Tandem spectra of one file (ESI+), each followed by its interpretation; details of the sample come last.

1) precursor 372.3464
small peaks, below 10%: 310.296, 265.154, 107.047 [C7H7O+], 105.067, 285.277 [C18H37O2+], 147.080, 337.202, 323.092, 301.171, 123.078, 107.965, 141.063, 356.188, 106.085 [C4H12NO2+], 321.182, 370.166, 320.169, 339.112, 163.114, 134.999, 283.031, 336.077, 95.091, 292.092, 327.212, 268.261, 266.159, 285.036, 292.239, 319.192, 336.291, 357.262. mid-size peaks, 10-50%: 284.266, 353.207. big peaks, above 50% of base peak: 372.346 [precursor], 283.260 [C18H35O2+].
Ion formula probably C22H46NO3+. tR 1264 s.

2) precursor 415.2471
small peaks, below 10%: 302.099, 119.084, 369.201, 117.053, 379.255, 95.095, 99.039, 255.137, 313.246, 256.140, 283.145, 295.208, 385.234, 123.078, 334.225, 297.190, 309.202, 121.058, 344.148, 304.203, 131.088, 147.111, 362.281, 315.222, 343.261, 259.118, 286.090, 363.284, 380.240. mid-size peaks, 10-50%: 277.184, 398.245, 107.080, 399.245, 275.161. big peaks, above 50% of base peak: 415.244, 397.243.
Precursor loses CH2O to 385.234, C2H6O to 369.201. Small ions: 117.053 C5H9O3+. tR 1247 s.

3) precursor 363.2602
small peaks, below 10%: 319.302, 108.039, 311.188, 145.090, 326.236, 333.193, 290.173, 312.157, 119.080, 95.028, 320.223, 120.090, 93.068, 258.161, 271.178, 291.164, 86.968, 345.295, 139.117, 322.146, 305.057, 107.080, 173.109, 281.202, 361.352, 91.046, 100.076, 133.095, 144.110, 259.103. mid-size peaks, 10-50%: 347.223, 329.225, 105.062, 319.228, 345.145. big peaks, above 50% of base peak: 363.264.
Small ions: 133.095 C5H13N2O2+, 119.080 C4H11N2O2+. tR 1220 s.

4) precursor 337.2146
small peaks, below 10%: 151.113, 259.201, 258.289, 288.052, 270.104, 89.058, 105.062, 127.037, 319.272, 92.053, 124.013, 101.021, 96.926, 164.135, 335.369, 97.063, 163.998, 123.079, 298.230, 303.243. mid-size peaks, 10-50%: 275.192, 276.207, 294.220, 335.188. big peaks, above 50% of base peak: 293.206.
Small ions: 151.113 C10H15O+, 89.058 C4H9O2+. tR 1238 s.

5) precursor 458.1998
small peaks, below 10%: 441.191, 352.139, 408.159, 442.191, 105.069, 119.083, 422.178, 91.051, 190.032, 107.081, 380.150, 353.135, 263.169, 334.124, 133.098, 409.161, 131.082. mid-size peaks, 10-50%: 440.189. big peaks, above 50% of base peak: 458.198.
Precursor loses H2O to 440.189. tR 1227 s.

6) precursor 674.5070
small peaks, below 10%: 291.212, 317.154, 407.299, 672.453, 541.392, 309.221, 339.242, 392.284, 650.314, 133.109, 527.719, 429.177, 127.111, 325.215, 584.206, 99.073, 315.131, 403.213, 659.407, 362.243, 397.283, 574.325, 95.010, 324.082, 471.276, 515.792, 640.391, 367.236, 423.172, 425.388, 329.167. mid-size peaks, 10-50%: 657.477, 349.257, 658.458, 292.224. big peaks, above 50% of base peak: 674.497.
Precursor loses NH3 to 657.477. Candidate ion formulas, none certain: C40H68NO7+, score 0.12. tR 1214 s.

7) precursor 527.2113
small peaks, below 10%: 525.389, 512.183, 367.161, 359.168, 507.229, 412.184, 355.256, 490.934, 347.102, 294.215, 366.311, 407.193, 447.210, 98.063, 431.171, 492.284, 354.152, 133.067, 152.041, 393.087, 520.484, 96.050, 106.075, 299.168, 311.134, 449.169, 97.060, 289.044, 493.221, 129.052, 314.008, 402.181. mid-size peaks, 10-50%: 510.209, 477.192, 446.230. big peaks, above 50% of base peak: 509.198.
Precursor loses H2O to 509.198. tR 1245 s.

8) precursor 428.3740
small peaks, below 10%: 311.295, 394.213, 425.278, 107.077, 295.254, 275.231, 109.061, 409.207, 426.293, 411.293, 224.158, 391.911, 329.248, 346.217, 384.243, 426.415, 123.108, 272.074, 284.244, 300.115, 147.117, 355.247, 258.107, 347.177, 353.133. mid-size peaks, 10-50%: 310.276, 393.205. big peaks, above 50% of base peak: 309.275 [C20H37O2+], 428.374 [precursor].
Ion formula probably C25H50NO4+. tR 1264 s.

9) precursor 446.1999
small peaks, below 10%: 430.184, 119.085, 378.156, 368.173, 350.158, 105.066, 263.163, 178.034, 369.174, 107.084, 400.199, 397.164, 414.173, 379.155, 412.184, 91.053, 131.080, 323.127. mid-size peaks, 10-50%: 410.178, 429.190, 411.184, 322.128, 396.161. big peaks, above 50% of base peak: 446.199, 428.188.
Precursor loses H2O to 428.188, 2 H2O to 410.178. Candidate ion formulas, none certain: C20H32NO10+, score 0.83. Assuming C20H32NO10+: fragment formulas: 428.188 C20H30NO9+, 410.178 C20H28NO8+, 396.161 C19H26NO8+, 378.156 C19H24NO7+, 368.173 C18H26NO7+, 350.158 C18H24NO6+, 263.163 C16H23O3+, 178.034 C5H8NO6+, 119.085 C9H11+. tR 1192 s.

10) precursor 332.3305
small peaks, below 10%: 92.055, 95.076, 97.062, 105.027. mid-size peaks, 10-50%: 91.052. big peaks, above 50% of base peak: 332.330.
Ion formula probably C23H42N+. tR 1257 s.

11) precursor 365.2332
small peaks, below 10%: 105.069 [C8H9+], 330.218, 161.092, 349.223, 143.084 [C11H11+], 97.057, 121.102, 109.090, 125.092, 283.204, 91.047, 293.181, 107.078, 320.233, 175.111, 117.072, 303.192, 128.057, 313.170, 133.099, 271.166, 106.064, 331.200. mid-size peaks, 10-50%: 329.209 [C21H29O3+], 348.222, 319.228 [C20H31O3+], 119.083, 363.263. big peaks, above 50% of base peak: 347.221 [C21H31O4+].
C21H33O5+; most likely C21H32O5 as [M+H]+. No structure assigned. tR 1224 s.
Structure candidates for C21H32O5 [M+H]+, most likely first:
- Tetrahydrocortisone, CC12CCC(O)CC1CCC1C2C(=O)CC2(C)C1CCC2(O)C(=O)CO (0.26)
- not listed (0.74)

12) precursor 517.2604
small peaks, below 10%: 401.279 [C24H42NaOS+], 330.127, 460.323, 421.295, 515.388, 418.336, 400.327, 404.128, 420.301, 502.371, 498.307, 289.135, 440.299, 482.166, 346.010, 291.238, 312.192, 123.086, 470.220, 319.190, 363.217, 475.186, 479.293, 325.227, 254.189, 300.092, 384.299, 465.160. mid-size peaks, 10-50%: 419.290 [C27H40NaO2+], 438.304, 515.215, 514.231, 288.082, 439.300, 270.073. big peaks, above 50% of base peak: 437.299 [C27H42NaO3+].
Ion formula probably C27H42NaO6S+. tR 1232 s.

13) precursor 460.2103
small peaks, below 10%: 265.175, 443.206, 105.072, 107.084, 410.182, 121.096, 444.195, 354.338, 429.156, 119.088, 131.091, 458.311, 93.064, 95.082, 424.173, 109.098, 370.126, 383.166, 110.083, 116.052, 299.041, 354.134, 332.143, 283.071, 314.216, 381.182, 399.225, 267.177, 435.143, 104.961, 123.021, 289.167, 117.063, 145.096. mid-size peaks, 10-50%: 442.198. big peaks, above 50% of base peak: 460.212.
Precursor loses H2O to 442.198. Candidate ion formulas, none certain: C20H34N3O7S+, score 0.12. tR 1253 s.

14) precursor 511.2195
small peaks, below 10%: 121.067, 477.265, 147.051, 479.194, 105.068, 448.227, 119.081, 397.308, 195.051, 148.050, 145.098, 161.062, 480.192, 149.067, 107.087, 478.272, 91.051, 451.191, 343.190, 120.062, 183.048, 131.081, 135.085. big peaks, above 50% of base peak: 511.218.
Precursor loses CH4O to 479.194. Small ions: 107.087 C8H11+. tR 1228 s.

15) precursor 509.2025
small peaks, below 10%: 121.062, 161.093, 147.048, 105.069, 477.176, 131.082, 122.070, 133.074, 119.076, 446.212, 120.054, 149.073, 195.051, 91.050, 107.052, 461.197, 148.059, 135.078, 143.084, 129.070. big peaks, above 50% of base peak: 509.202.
Precursor loses CH4O to 477.176, CH4S to 461.197. tR 1187 s.

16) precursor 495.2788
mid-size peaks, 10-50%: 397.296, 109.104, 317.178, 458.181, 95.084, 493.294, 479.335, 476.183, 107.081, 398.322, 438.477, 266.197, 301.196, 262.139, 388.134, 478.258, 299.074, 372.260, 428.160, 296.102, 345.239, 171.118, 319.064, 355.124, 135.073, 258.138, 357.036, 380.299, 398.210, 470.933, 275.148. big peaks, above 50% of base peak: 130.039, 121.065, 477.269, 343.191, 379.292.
Precursor loses H2O to 477.269, H3PO4 to 397.296. tR 1219 s.

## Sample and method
Organism: Bacteria (unidentified marine isolate)
Acquired on: micrOTOF-Q II
Sample: material: bacterial culture extract; extract: ethyl acetate; insecticidal activity class: C; medium: A1 liquid medium; method: C18 reverse phase, ESI positive, micrOTOF-Q II
Project: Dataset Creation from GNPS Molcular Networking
